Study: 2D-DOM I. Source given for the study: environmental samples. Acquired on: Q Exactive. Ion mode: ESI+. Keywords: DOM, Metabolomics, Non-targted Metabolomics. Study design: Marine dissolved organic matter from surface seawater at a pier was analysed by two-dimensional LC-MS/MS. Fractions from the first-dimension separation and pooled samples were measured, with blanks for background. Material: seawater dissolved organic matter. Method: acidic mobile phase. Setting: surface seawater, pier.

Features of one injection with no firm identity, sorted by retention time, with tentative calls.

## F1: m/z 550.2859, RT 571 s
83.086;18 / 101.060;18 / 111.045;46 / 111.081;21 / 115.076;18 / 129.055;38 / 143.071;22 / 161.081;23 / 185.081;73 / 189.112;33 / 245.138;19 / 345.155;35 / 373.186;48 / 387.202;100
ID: Ion formula probably C25H44NO12+.
Peaks:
  m/z 83.086 C6H11+
  m/z 101.060 C5H9O2+
  m/z 111.045 C6H7O2+
  m/z 111.081 C7H11O+
  m/z 115.076 C6H11O2+
  m/z 129.055 C6H9O3+
  m/z 143.071 C7H11O3+
  m/z 161.081 C7H13O4+
  m/z 185.081 C9H13O4+
  m/z 189.112 C9H17O4+
  m/z 245.138 C12H21O5+
  m/z 345.155 C16H25O8+
  m/z 373.186 C18H29O8+
  m/z 387.202 C19H31O8+

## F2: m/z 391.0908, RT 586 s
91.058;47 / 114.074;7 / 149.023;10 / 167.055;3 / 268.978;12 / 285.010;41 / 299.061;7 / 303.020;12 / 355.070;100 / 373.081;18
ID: Likely siloxane background ion. Estimated probability 0.95.

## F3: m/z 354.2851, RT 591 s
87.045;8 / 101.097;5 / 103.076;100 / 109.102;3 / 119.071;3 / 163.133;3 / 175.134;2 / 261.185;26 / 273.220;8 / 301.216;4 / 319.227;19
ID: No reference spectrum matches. Formula: undetermined. Small ions: 103.076 C5H11O2+, 87.045 C4H7O2+.

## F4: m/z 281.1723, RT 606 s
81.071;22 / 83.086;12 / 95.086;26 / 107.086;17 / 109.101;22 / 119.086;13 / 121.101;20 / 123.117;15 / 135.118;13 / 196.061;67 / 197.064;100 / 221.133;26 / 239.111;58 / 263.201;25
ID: Ion formula probably C14H26NaO4+. This spectrum alone may not be enough to confirm it.

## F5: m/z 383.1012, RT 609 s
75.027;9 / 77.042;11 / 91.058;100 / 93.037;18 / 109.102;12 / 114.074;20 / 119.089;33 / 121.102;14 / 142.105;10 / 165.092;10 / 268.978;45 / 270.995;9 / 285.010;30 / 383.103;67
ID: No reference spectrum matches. Formula: undetermined. Small ions: 121.102 C9H13+, 109.102 C8H13+.

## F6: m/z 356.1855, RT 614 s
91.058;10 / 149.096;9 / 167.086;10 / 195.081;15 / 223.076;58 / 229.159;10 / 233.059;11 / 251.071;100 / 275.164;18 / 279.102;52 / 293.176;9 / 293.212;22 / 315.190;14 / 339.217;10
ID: Ion formula probably C21H26NO4+. Estimated probability 0.78.
Peaks:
  m/z 149.096 C10H13O+
  m/z 167.086 C13H11+
  m/z 195.081 C14H11O+
  m/z 223.076 C15H11O2+
  m/z 229.159 C16H21O+
  m/z 275.164 C17H23O3+ (C4H3NO lost)
  m/z 279.102 C18H15O3+ (C3H11NO lost)

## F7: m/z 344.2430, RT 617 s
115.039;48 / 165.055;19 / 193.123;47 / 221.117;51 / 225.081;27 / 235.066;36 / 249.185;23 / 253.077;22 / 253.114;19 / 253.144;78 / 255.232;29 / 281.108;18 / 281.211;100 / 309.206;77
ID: Ion formula probably C18H34NO5+. Another ion of the same compound would help confirm this. Much of the strong signal is not assigned to this ion.

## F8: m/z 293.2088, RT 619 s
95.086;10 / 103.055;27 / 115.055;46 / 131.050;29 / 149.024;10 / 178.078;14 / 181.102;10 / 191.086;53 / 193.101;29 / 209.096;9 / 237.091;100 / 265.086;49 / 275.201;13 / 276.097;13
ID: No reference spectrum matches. Formula: undetermined. Small ions: 95.086 C7H11+.
